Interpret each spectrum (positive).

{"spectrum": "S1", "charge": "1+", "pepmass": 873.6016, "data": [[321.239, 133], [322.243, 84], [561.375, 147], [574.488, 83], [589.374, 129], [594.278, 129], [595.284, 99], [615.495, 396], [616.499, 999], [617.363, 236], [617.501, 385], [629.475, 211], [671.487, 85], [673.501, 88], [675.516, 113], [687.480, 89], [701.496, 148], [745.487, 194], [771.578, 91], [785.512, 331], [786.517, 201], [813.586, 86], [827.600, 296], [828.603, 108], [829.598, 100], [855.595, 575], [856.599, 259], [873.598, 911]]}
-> Neutral losses: H2O to 855.595, CH2O2 to 827.600. Retention 8.5 min.

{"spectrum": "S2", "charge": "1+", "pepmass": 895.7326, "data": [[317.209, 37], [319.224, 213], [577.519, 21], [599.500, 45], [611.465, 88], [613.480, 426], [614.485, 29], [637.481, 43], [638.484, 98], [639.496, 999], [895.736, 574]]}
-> Best ion formula, uncertain: C55H100NaO7+. Retention 8.5 min.
Peak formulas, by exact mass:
895.736 = precursor
639.496 = C39H68NaO5+
637.481 = C39H66NaO5+
611.465 = C37H64NaO5+
319.224 = C18H32NaO3+

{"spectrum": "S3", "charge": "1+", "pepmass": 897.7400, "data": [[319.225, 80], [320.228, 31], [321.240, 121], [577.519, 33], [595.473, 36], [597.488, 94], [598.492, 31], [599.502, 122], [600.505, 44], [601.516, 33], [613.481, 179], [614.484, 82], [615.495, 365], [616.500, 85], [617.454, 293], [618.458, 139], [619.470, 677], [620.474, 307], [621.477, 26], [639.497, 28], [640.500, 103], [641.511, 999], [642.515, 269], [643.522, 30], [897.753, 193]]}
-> Best ion formula, uncertain: C55H100NaO7+. The selected precursor is its M+2 isotope peak. Retention 8.5 min.

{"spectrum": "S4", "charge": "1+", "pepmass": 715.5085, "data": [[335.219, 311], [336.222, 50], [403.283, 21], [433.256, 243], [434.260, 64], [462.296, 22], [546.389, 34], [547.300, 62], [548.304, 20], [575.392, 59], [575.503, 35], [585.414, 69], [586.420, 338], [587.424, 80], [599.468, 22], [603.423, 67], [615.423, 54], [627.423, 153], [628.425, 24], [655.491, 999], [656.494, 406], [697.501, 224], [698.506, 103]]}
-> Ion C41H72NaO8+, likely [M+Na]+ of C41H72O8; structure open. (p = 0.77). Retention 8.6 min.
Peak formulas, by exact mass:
697.501 = C41H70NaO7+ (loss of H2O)
655.491 = C39H68NaO6+ (loss of C2H4O2)
627.423 = C36H60NaO7+ (loss of C5H12O)
615.423 = C35H60NaO7+
586.420 = C34H59NaO6+•
433.256 = C23H38NaO6+
335.219 = C18H32NaO4+

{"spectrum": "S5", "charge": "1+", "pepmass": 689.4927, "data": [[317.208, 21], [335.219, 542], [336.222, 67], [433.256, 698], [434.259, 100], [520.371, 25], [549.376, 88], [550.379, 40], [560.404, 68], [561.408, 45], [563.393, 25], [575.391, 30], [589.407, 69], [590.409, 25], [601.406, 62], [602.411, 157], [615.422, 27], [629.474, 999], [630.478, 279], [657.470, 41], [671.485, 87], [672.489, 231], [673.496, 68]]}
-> Best ion formula, uncertain: C39H70NaO8+. Retention 8.6 min.
Peak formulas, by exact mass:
671.485 = C39H68NaO7+ (loss of H2O)
657.470 = C38H66NaO7+ (loss of CH4O)
629.474 = C37H66NaO6+ (loss of C2H4O2)
601.406 = C34H58NaO7+ (loss of C5H12O)
589.407 = C33H58NaO7+
433.256 = C23H38NaO6+
335.219 = C18H32NaO4+

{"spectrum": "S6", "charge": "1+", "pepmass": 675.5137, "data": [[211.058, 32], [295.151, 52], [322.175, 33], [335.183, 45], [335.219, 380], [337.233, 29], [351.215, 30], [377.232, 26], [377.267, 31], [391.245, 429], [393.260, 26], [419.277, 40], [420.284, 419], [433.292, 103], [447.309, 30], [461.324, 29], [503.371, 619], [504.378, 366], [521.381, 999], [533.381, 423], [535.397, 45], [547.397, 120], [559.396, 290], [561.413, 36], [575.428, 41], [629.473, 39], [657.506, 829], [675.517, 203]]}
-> Neutral losses: H2O to 657.506. Formula candidates: C39H72NaO7+ 0.76. The first would be C39H72O7 as [M+Na]+. If C39H72NaO7+: fragments: 657.506 C39H70NaO6+, 575.428 C33H60NaO6+, 559.396 C32H56NaO6+, 547.397 C31H56NaO6+, 533.381 C30H54NaO6+, 521.381 C29H54NaO6+, 503.371 C29H52NaO5+, 433.292 C24H42NaO5+, 391.245 C21H36NaO5+, 335.219 C18H32NaO4+, 335.183 C17H28NaO5+, 295.151 C14H24NaO5+. Retention 8.7 min.

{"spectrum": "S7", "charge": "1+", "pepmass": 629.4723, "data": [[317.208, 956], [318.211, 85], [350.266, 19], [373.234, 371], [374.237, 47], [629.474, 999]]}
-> Best ion formula, uncertain: C37H66NaO6+. Retention 8.7 min.
Peak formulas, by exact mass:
629.474 = precursor
373.234 = C21H34NaO4+
317.208 = C18H30NaO3+

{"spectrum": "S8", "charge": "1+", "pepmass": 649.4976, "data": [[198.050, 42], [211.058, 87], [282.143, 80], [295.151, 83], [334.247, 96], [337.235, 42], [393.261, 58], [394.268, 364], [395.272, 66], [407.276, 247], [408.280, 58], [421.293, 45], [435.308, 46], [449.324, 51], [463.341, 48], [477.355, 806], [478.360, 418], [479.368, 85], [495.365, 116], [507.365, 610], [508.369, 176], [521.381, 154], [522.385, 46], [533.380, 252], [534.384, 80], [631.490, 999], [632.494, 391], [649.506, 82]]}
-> Neutral losses: H2O to 631.490. Retention 8.7 min.

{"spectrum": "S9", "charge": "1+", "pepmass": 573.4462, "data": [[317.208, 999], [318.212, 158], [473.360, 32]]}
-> Best ion formula, uncertain: C34H62NaO5+. (p = 0.76). Retention 8.7 min.
Peak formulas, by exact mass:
317.208 = C18H30NaO3+

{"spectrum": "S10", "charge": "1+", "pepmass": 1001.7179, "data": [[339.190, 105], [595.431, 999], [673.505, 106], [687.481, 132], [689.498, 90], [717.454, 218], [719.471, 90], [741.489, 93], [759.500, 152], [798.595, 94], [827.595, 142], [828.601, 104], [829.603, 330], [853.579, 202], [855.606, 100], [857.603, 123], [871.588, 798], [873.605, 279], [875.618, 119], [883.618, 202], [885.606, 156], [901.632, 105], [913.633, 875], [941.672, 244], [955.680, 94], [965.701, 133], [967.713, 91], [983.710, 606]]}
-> Neutral losses: H2O to 983.710, 2 H2O to 965.701. Retention 8.7 min.

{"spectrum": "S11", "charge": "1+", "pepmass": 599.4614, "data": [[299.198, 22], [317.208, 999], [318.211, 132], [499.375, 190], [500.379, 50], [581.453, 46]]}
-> Ion C36H64NaO5+, likely [M+Na]+ of C36H64O5; structure open. Likely class: Fatty Acyls. (p = 0.73). Retention 8.7 min.
Peak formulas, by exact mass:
581.453 = C36H62NaO4+ (loss of H2O)
499.375 = C30H52NaO4+
317.208 = C18H30NaO3+

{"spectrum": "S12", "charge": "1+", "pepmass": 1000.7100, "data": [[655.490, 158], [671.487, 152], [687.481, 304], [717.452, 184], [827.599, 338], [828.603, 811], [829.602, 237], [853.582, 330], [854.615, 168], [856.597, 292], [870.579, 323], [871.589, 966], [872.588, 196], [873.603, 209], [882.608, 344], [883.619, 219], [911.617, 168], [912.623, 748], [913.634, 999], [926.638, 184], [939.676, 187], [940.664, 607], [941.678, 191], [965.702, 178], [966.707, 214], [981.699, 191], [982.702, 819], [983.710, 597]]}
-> Neutral losses: H2O to 982.702. Retention 8.8 min.

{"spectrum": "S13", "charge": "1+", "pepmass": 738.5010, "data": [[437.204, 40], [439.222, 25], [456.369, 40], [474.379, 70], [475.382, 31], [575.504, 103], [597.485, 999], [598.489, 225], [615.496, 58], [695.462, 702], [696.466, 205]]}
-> Ion C39H74NNaO8P+, likely [M+Na]+ of C39H74NO8P; structure open. Likely class: Glycerophospholipids. (p = 0.88). Retention 8.8 min.
Peak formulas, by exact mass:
695.462 = C37H69NaO8P+ (loss of C2H5N)
615.496 = C37H68NaO5+
575.504 = C37H67O4+

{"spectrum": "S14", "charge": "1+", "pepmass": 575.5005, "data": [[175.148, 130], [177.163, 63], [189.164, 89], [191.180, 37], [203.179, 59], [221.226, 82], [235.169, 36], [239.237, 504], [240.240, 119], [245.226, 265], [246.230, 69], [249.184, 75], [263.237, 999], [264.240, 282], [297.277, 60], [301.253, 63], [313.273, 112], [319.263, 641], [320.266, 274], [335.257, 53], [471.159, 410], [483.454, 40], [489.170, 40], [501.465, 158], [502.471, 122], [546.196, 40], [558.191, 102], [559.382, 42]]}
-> Best ion formula, uncertain: C37H67O4+. Retention 8.9 min.
Peak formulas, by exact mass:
501.465 = C34H61O2+ (loss of C3H6O2)
483.454 = C34H59O+ (loss of C3H8O3)
335.257 = C21H35O3+
319.263 = C21H35O2+
313.273 = C19H37O3+
301.253 = C21H33O+
263.237 = C18H31O+
249.184 = C16H25O2+
245.226 = C18H29+
239.237 = C16H31O+
221.226 = C16H29+
203.179 = C15H23+
189.164 = C14H21+
177.163 = C13H21+
175.148 = C13H19+

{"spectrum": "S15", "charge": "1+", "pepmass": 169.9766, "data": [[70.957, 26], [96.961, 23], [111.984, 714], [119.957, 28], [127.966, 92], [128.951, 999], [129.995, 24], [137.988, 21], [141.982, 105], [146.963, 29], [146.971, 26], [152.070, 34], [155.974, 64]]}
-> Reads as inorganic or metal-containing ion. (p = 0.65). Retention 8.9 min.

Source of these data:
Organism or sample type: Aspergillus sp. 3G and Phellinus noxius
MS platform: LTQ Orbitrap Elite
Study design: Aspergillus strain 3G was cocultured with the wood-rotting fungus Phellinus noxius and the extract was analysed by LC-MS/MS. The dataset supports molecular networking, with fellutamides as a keyword of interest.
Preparation in this study: Coculture extract analysed by LC-MS/MS on an LTQ Orbitrap Elite in positive mode.
Run details: treatment: co-culture with Phellinus noxius; strain: 3G; method: positive mode, LTQ Orbitrap Elite
Data set: Aspergillus 3G cocultured with Phellinus noxius
Keywords: Aspergillus, Phellinus, fellutamides
Accession: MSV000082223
